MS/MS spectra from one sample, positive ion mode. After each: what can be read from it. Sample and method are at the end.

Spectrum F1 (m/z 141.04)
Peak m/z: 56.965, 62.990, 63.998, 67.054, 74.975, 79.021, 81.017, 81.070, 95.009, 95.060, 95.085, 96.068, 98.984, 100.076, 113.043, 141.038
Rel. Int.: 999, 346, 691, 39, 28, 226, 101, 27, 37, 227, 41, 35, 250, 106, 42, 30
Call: No formula scored well. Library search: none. tR 1222 s.

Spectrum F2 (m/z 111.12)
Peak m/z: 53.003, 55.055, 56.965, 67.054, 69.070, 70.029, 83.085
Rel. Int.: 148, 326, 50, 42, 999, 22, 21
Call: No formula scored well. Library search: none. tR 1223 s.

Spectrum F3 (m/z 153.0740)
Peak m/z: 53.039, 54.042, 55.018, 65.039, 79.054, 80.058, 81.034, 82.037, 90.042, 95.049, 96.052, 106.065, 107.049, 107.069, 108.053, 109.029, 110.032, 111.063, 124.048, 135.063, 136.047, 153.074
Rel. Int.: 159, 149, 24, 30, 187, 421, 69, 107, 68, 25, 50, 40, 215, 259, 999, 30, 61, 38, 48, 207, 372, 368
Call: The ion is C8H10NO2+. What was isolated is the M+1 isotope of that ion. tR 1224 s.

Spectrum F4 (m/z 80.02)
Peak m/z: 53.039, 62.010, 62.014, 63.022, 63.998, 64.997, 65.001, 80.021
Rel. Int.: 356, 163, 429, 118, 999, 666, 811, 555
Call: No formula scored well. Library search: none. tR 1225 s.

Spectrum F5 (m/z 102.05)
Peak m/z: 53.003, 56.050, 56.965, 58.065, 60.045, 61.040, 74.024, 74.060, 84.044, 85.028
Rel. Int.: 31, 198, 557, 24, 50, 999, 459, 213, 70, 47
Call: No formula scored well. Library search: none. tR 1228 s.

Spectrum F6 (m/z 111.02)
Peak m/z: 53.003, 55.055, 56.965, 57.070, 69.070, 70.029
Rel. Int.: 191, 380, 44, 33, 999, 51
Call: No formula scored well. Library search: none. tR 1228 s.

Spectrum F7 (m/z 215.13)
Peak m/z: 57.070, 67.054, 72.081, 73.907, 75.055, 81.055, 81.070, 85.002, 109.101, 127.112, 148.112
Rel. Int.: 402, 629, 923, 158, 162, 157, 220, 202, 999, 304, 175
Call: Fragments with one fitting formula: 109.101 C8H13+, 81.070 C6H9+, 72.081 C4H10N+, 67.054 C5H7+, 57.070 C4H9+. No formula scored well. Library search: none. tR 1229 s.

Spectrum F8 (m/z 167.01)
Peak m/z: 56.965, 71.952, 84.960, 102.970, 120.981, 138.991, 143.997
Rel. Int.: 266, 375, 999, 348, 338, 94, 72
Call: Likely inorganic or metal-containing ion. Confidence 0.80. tR 1230 s.

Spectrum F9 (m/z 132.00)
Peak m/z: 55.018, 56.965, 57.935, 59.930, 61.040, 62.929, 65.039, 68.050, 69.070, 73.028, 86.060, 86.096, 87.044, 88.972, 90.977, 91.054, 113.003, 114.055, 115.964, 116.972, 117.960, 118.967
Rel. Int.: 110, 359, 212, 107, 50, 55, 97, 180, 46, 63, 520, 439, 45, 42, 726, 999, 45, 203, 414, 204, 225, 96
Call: Fragments with one fitting formula: 55.018 C3H3O+. No formula scored well. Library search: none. tR 1231 s.

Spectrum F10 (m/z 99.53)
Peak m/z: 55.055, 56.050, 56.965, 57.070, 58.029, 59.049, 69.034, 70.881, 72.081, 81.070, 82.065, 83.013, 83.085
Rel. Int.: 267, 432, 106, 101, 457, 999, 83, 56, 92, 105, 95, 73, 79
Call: No formula scored well. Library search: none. tR 1231 s.

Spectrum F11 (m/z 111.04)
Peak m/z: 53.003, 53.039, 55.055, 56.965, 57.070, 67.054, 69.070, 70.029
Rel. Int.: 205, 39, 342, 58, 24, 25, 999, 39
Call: Fragments with one fitting formula: 55.055 C4H7+. No formula scored well. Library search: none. tR 1232 s.

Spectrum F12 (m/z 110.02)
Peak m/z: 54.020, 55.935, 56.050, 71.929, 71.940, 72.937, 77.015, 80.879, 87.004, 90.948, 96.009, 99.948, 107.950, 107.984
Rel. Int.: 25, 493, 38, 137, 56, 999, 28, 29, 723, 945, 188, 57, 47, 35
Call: Likely inorganic or metal-containing ion. Confidence 0.80. tR 1234 s.

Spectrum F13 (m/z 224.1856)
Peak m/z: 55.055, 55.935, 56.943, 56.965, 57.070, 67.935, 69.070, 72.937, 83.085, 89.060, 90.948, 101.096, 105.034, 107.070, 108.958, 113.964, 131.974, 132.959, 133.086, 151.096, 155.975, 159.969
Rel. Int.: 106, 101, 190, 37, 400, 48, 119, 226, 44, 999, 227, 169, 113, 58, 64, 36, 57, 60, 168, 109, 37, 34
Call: Fragments with one fitting formula: 151.096 C6H15O4+, 107.070 C4H11O3+. No formula scored well. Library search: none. tR 1236 s.

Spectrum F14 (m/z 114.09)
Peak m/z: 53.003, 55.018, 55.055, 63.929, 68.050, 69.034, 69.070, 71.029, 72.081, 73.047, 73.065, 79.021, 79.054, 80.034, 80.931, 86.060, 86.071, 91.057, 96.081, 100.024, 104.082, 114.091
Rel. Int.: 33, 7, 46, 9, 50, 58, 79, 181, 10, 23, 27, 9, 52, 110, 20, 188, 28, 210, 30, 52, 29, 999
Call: Fragments with one fitting formula: 96.081 C6H10N+, 86.071 C3H8N3+, 86.060 C4H8NO+, 73.065 C4H9O+, 69.070 C5H9+, 69.034 C4H5O+, 68.050 C4H6N+, 55.055 C4H7+. No formula scored well. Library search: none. tR 1238 s.

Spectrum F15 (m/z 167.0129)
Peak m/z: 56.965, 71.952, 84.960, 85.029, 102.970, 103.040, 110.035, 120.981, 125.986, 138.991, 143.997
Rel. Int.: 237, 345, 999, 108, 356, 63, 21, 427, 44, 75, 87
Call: Reads as calcium adduct ion (CaC5H7N2O2+). Confidence 0.75. tR 1243 s.

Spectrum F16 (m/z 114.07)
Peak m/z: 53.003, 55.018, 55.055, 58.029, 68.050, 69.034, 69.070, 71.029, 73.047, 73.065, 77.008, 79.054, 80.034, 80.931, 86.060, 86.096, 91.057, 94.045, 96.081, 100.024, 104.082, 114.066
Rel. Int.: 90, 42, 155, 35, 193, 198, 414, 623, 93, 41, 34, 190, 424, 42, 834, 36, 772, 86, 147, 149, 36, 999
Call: No formula scored well. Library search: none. tR 1245 s.

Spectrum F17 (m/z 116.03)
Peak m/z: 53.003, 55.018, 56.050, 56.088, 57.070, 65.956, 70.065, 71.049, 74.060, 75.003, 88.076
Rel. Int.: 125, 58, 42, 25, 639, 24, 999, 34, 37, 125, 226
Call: Fragments with one fitting formula: 55.018 C3H3O+. No formula scored well. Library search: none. tR 1249 s.

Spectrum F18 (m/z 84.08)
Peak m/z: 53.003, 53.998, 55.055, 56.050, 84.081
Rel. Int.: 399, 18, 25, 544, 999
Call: Fragments with one fitting formula: 56.050 C3H6N+. No formula scored well. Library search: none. tR 1250 s.

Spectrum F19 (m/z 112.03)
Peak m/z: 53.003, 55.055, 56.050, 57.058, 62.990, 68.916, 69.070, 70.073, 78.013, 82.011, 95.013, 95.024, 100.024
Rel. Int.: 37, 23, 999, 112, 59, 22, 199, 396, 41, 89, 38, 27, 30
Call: No formula scored well. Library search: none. tR 1250 s.

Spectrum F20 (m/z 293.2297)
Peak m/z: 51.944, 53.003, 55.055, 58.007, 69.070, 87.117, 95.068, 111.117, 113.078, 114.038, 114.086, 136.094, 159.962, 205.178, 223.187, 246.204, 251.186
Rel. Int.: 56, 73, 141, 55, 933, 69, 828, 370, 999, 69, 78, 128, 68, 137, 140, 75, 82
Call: Fragments with one fitting formula: 111.117 C8H15+, 87.117 C6H15+, 69.070 C5H9+, 55.055 C4H7+. No formula scored well. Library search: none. tR 1251 s.

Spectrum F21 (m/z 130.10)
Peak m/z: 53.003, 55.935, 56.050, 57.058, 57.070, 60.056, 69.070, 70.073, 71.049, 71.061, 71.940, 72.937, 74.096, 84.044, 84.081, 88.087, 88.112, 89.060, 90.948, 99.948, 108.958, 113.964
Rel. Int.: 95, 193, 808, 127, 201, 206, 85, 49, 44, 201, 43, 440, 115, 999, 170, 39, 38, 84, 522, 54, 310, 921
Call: Fragments with one fitting formula: 89.060 C4H9O2+, 69.070 C5H9+, 57.070 C4H9+. No formula scored well. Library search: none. tR 1251 s.

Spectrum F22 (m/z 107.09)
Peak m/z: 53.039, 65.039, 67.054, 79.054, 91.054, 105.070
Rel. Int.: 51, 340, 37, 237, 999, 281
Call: No formula scored well. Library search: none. tR 1253 s.

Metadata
Mass spectrometer: Q Exactive
Run details: run type: standard; material: metabolite standard mixture 3 (sugars, organic acids, phosphates, nucleotides); method: MS/MS fragmentation, positive mode
Data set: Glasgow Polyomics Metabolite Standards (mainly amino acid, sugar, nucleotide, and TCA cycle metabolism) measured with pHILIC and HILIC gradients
Tags: Metabolite Standards, Reference Compounds, Amino acids, Sugars, TCA cycle intermediates, pHILIC
MassIVE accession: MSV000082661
